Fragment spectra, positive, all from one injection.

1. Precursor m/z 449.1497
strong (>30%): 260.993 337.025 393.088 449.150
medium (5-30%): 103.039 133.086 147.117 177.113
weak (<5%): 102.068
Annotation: Mass differences fit C4H8 to 393.088. Small ions: 147.117 C11H15+, 103.039 C4H7O3+. No confident formula. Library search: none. Retention time: 292 s.

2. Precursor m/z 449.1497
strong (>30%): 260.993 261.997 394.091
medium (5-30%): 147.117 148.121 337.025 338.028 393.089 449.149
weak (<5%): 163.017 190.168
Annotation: Mass differences fit C4H8 to 393.089. Small ions: 147.117 C11H15+. No confident formula. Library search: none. Retention time: 301 s.

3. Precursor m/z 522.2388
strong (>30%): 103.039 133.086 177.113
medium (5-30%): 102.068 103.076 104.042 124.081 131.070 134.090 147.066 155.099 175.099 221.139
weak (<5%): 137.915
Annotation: Tentative composition C32H32N3O4+. A better scan would help confirm this. Retention time: 302 s.

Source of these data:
Instrument: LTQ Velos ETD
Sample: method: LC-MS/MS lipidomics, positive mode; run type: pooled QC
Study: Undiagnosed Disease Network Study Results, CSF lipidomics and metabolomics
